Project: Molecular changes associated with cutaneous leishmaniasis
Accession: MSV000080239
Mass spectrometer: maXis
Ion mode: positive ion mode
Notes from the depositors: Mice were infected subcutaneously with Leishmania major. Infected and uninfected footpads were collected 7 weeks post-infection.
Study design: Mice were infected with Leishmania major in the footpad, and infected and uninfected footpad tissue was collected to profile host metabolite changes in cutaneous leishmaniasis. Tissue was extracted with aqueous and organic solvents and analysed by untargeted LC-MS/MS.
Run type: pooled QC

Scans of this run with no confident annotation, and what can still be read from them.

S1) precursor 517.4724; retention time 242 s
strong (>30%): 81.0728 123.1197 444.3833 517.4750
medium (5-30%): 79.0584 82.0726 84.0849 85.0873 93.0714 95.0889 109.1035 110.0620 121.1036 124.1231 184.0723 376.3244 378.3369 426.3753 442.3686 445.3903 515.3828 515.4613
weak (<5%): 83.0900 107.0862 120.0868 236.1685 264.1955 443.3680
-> Tentative composition C33H61N2O2+. Much of the strong signal is not assigned to this ion.

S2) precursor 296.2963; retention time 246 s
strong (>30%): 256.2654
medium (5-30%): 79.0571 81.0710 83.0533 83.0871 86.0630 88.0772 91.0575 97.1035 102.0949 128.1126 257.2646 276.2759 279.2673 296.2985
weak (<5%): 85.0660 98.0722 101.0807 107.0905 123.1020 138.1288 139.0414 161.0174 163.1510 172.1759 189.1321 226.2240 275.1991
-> Tentative composition C19H38NO+. Confidence 0.68.
Fragment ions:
m/z 296.2985 C19H38NO+ precursor
m/z 279.2673 C19H35O+ (NH3 lost)
m/z 256.2654 C16H34NO+ (C3H4 lost)
m/z 138.1288 C9H16N+ (C10H22O lost)
m/z 81.0710 C6H9+

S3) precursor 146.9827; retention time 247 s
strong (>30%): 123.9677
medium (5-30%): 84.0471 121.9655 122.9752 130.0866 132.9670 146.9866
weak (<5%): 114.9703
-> Likely inorganic or metal-containing ion. Confidence 0.80.

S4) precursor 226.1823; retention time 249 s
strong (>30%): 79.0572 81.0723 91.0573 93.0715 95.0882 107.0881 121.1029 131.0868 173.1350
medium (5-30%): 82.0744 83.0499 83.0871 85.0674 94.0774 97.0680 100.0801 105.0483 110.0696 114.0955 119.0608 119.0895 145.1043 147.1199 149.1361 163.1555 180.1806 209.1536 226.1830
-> By mass alone: 83.0499 C5H7O+. Formula: undetermined. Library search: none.

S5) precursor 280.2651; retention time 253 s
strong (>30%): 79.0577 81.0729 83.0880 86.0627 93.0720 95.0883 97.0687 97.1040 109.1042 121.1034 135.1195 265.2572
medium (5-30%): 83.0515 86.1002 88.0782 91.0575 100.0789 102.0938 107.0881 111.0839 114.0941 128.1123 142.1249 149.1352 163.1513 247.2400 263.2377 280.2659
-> Ion formula C18H34NO+; adduct and structure open. This scan alone may not settle the call. Much of the strong signal is not assigned to this ion.

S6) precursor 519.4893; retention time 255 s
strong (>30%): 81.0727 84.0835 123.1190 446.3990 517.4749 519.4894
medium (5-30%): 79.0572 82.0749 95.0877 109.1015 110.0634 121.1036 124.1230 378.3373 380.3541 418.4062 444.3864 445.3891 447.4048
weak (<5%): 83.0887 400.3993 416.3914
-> Tentative composition C33H63N2O2+. Much of the strong signal is not assigned to this ion.

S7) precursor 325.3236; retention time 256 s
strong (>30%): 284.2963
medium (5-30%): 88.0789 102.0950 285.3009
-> Candidate ion formulas, none certain: C20H41N2O+ 0.18. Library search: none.

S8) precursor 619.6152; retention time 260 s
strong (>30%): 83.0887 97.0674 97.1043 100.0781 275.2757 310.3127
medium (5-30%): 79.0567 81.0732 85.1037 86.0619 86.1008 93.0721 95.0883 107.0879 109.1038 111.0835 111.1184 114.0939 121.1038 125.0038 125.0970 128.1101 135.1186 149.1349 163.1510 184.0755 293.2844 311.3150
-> Tentative composition C40H79N2O2+. This scan alone may not settle the call. Much of the strong signal is not assigned to this ion.

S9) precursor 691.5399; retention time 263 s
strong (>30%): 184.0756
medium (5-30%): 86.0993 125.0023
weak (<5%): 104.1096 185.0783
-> Tentative composition C37H76N2O7P+. Confidence 0.62.
Fragment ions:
m/z 184.0756 C12H10NO+

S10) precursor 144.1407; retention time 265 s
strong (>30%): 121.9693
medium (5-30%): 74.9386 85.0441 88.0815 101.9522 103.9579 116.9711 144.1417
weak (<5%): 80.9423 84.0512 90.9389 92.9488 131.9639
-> Likely inorganic or metal-containing ion. This scan alone may not settle the call. Confidence 0.74.

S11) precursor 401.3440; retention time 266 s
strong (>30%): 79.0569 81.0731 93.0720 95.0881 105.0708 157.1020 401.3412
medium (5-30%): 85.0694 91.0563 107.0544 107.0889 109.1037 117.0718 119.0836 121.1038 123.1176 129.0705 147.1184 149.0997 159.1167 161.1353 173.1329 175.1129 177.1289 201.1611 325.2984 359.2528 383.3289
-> By mass alone: 173.1329 C13H17+, 159.1167 C12H15+, 157.1020 C12H13+, 147.1184 C11H15+, 129.0705 C10H9+, 123.1176 C9H15+, 105.0708 C8H9+. Formula: undetermined. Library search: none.

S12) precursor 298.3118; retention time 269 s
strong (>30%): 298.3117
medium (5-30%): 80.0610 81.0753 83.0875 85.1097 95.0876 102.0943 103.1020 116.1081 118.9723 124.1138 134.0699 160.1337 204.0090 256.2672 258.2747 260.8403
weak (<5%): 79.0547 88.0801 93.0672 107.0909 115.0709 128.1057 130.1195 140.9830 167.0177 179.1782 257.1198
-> Tentative composition C19H40NO+. This scan alone may not settle the call.

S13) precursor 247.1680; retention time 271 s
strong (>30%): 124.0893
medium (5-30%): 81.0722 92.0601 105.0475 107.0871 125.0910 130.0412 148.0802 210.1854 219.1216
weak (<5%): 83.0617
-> Tentative composition C16H23O2+. Much of the strong signal is not assigned to this ion.

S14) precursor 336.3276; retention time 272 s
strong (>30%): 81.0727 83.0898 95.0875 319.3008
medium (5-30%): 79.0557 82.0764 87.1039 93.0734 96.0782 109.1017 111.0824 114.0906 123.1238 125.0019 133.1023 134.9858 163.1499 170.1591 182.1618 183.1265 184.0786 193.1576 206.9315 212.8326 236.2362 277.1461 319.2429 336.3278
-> Tentative composition C22H42NO+. Much of the strong signal is not assigned to this ion.

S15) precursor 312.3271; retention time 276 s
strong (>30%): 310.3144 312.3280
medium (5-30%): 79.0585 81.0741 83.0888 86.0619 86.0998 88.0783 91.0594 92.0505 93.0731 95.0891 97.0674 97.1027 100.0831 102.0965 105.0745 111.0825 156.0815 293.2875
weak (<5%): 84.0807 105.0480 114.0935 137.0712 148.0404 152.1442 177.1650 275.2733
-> Tentative composition C20H42NO+. This scan alone may not settle the call. Much of the strong signal is not assigned to this ion.

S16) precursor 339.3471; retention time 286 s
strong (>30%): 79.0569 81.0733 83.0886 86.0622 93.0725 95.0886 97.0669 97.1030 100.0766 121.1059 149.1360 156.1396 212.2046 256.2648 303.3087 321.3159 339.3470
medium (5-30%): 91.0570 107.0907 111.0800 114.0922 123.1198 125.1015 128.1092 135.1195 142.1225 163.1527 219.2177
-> By mass alone: 114.0922 C6H12NO+, 100.0766 C5H10NO+. Formula: undetermined. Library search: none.

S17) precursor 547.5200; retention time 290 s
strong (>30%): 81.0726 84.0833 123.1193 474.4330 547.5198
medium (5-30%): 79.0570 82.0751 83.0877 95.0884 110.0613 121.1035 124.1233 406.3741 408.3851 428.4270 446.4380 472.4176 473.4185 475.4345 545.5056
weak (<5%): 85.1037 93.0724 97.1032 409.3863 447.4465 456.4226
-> Tentative composition C35H67N2O2+. Much of the strong signal is not assigned to this ion.

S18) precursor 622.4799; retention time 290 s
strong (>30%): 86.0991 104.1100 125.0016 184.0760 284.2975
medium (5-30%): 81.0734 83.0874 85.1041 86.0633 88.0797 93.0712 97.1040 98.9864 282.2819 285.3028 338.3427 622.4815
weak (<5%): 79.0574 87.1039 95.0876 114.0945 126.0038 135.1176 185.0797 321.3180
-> Lipid PC O-25:0 (C33H68NO7P, [M+H]+); chains and positions are not fixed. This scan alone may not settle the call. Confidence 0.90.
Fragment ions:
m/z 622.4815 C33H69NO7P+ precursor
m/z 338.3427 C22H44NO+
m/z 321.3180 C22H41O+
m/z 284.2975 C18H38NO+
m/z 282.2819 C18H36NO+
m/z 184.0760 C12H10NO+
m/z 93.0712 C7H9+

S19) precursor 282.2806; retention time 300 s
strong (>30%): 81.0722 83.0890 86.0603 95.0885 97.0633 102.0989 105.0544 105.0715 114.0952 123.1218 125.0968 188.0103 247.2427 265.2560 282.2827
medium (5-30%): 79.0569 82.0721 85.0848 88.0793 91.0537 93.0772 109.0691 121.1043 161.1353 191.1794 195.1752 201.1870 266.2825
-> Mass differences fit NH3 to 265.2560, H2O + NH3 to 247.2427. By mass alone: 86.0603 C4H8NO+. Formula: undetermined. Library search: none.
